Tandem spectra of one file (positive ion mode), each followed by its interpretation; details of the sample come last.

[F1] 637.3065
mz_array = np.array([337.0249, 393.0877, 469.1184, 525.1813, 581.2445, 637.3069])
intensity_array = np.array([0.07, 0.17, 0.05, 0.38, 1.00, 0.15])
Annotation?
Formula candidates: C29H49O15+ (92% of fragment height). If right, neutral C29H48O15, [M+H]+. Mass differences fit C4H8 to 581.2445. Retention 8.4 min.

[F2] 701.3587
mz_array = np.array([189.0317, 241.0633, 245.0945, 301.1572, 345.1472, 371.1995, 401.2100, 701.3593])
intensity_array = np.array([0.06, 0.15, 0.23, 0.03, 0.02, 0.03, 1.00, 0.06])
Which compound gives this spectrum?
Fragment formulas: 401.2100 C20H34O6P+, 245.0945 C11H18O4P+. Best ion formula, uncertain: C35H59O10P2+. Retention 8.5 min.

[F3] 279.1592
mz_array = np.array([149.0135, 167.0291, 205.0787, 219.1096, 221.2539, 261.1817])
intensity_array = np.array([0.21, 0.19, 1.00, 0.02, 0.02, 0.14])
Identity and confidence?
Composition C16H23O4+; not identified further. This scan alone may not settle the call. Some main peaks are unassigned, so the spectrum may be mixed. Retention 8.5 min.

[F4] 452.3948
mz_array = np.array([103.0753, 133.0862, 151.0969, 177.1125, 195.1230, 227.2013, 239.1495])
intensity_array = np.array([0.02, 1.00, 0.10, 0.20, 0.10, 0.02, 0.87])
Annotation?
Fragment formulas: 239.1495 C10H23O6+, 195.1230 C8H19O5+, 151.0969 C6H15O4+. [M+NH4]+ of C24H50O6; a weak lead is CCCCCCCCCCCCCCOCCOCCOCCOCCOCCO or something close to it. Likely class: Organooxygen compounds. Retention 8.7 min.
Ranked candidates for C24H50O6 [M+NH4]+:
- CCCCCCCCCCCCCCOCCOCCOCCOCCOCCO (0.56)
- none of these (0.44)

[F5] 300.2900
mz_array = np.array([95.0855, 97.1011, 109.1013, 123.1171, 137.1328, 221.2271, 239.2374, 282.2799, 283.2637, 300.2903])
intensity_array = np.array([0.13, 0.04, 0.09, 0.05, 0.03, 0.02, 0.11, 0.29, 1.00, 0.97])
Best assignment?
Fragments: 283.2637 C18H35O2+, 282.2799 C18H36NO+, 239.2374 C16H31O+, 123.1171 C9H15+, 109.1013 C8H13+, 95.0855 C7H11+. Likely Palmitoylethanolamide, CCCCCCCCCCCCCCCC(=O)NCCO or a close isomer (C18H37NO2, [M+H]+). Likely class: Organonitrogen compounds. Retention 8.8 min.
Ranked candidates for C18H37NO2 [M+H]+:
- Palmitoylethanolamide, CCCCCCCCCCCCCCCC(=O)NCCO (0.74)
- 2-aminoethyl hexadecanoate, CCCCCCCCCCCCCCCC(=O)OCCN (0.04)
- none of these (0.22)

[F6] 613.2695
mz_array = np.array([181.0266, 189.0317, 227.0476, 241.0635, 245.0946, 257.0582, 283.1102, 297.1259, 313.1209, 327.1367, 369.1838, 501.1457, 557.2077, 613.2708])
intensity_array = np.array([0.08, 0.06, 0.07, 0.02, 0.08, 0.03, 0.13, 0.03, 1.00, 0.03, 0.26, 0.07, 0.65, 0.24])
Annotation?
Formula candidates: C30H47O9P2+ (100% of fragment height). Mass differences fit C4H8 to 557.2077. Retention 8.8 min.

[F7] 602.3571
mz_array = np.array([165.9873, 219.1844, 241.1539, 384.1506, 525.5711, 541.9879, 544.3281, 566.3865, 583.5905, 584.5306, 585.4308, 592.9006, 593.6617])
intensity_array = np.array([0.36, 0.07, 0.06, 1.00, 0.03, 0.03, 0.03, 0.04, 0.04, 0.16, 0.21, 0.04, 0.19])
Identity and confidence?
Composition C34H49N3NaO5+; not identified further. This scan alone may not settle the call. Retention 9.2 min.

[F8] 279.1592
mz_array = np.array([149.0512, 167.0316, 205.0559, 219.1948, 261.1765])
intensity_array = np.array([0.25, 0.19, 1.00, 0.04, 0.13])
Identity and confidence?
Composition C16H23O4+; not identified further. This scan alone may not settle the call. Some main peaks are unassigned, so the spectrum may be mixed. Retention 9.4 min.

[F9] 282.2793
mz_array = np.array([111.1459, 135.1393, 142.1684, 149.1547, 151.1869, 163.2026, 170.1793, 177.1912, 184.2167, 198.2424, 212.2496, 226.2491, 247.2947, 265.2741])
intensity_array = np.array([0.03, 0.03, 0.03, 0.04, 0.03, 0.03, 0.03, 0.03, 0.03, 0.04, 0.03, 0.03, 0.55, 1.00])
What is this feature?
Best ion formula, uncertain: C18H36NO+. Retention 9.5 min.

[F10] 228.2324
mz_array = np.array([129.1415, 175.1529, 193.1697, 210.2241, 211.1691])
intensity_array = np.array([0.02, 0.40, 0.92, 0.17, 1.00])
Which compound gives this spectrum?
Composition C14H30NO+; not identified further. This scan alone may not settle the call. Some main peaks are unassigned, so the spectrum may be mixed. Retention 9.7 min.

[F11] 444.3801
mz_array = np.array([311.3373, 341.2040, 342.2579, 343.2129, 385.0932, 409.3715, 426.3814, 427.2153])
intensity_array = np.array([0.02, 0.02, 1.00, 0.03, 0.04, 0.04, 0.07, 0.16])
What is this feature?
Best ion formula, uncertain: C24H50N3O4+. This scan alone may not settle the call. Some main peaks are unassigned, so the spectrum may be mixed. Retention 9.7 min.

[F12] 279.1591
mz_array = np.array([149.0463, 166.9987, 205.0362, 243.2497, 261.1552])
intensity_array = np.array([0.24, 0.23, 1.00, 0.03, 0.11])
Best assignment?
Composition C16H23O4+; not identified further. This scan alone may not settle the call. Some main peaks are unassigned, so the spectrum may be mixed. Retention 9.9 min.

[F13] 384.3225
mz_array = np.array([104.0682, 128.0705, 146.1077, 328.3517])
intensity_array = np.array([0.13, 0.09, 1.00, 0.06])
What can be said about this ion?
Composition C21H42N3O3+; not identified further. This scan alone may not settle the call. Retention 9.9 min.

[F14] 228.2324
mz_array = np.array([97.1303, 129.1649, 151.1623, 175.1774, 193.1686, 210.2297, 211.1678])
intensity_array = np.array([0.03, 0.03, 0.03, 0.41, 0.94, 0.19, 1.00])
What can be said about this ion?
Best ion formula, uncertain: C14H30NO+. This scan alone may not settle the call. Some main peaks are unassigned, so the spectrum may be mixed. Retention 10.2 min.

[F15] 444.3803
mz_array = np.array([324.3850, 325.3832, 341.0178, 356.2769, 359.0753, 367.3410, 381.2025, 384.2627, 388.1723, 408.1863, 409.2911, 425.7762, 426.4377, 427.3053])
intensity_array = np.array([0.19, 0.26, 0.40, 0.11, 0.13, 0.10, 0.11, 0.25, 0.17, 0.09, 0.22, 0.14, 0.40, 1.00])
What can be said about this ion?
Likely siloxane background ion. This scan alone may not settle the call. Retention 10.2 min.

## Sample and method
Acquired on: LTQ Velos ETD
This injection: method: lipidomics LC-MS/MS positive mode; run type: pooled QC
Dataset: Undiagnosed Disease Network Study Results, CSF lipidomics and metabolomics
